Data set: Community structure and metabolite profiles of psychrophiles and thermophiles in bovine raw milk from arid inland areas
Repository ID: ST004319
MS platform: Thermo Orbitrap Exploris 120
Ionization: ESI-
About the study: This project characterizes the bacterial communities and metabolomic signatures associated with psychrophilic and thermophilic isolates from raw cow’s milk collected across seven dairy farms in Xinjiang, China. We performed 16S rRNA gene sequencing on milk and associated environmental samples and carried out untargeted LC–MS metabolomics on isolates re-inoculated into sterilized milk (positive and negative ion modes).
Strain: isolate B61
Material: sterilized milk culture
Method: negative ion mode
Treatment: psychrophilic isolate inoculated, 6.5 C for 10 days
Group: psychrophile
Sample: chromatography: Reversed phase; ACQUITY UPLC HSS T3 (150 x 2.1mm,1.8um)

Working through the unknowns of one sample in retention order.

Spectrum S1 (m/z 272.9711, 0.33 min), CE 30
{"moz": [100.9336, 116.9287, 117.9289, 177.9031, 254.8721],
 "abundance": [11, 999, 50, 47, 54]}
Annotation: Likely inorganic or metal-containing ion. The spectrum may be mixed.

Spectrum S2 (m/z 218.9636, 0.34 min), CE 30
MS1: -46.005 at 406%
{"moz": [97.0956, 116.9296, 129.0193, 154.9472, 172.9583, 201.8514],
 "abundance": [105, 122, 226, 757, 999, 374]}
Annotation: Likely inorganic or metal-containing ion.

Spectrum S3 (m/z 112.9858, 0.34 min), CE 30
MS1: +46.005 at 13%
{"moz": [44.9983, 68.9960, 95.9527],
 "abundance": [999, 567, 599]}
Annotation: Composition C2F3O2-; not identified further. Much of the strong signal is not assigned to this ion.

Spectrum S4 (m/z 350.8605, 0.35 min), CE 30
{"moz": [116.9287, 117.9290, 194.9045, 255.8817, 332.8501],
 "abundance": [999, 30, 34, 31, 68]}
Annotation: Likely inorganic or metal-containing ion.

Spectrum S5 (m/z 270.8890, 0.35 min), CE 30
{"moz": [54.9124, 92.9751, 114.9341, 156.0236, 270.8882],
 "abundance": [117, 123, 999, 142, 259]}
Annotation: Likely inorganic or metal-containing ion.

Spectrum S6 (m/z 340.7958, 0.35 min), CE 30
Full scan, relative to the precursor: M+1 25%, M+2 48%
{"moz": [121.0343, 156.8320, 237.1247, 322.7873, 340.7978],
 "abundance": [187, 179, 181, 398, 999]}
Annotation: Likely inorganic or metal-containing ion. This scan alone may not settle the call.

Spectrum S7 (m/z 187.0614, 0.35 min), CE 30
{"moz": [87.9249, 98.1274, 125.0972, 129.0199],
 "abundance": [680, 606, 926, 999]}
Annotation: Composition C8H11O5-; not identified further. Much of the strong signal is not assigned to this ion.

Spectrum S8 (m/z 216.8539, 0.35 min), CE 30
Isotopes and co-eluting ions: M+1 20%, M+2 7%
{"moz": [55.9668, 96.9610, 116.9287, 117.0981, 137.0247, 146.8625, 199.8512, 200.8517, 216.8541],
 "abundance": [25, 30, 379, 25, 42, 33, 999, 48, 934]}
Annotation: Likely inorganic or metal-containing ion.

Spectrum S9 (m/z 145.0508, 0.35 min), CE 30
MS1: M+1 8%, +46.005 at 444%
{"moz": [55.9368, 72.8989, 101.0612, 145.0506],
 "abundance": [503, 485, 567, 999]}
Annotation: Composition C6H9O4-; not identified further.

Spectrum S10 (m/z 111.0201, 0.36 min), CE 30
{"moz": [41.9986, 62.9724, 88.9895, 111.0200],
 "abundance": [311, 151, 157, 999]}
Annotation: C4H3N2O2-; most likely C4H4N2O2 as [M-H]-. No structure assigned.
Assigned peaks: 111.0200: precursor | 41.9986: CNO- loss of C3H3NO
Ranked candidates for C4H4N2O2 [M-H]-: Uracil, O=c1cc[nH]c(=O)[nH]1 (0.41) | 4-methylidenepyrazolidine-3,5-dione, C=C1C(=O)NNC1=O (0.05) | something else (0.54)

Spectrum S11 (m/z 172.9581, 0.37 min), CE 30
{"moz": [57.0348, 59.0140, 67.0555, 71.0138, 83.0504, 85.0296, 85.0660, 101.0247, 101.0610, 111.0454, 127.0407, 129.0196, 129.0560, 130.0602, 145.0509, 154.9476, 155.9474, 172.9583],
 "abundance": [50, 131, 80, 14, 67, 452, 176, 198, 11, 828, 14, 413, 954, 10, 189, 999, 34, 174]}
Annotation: Losses from the precursor: H2O to 154.9476. No confident formula. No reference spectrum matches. The spectrum may be mixed.

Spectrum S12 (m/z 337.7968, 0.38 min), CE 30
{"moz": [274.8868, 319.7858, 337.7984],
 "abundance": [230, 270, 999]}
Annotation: Likely inorganic or metal-containing ion. This scan alone may not settle the call.

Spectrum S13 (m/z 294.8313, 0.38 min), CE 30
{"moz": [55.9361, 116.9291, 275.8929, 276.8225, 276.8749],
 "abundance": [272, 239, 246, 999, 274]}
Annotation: Likely inorganic or metal-containing ion.

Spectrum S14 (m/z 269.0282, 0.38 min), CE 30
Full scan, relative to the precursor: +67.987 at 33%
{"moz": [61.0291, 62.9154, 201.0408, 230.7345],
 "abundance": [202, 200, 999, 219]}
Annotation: Best ion formula, uncertain: C9H10NaO8-. This ion alone may not settle the call.
Assigned peaks: 201.0408: C8H9O6- loss of CHNaO2 | 61.0291: C2H5O2-

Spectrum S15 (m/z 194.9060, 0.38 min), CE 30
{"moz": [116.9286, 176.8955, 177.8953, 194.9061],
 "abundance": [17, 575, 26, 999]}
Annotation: Likely inorganic or metal-containing ion.
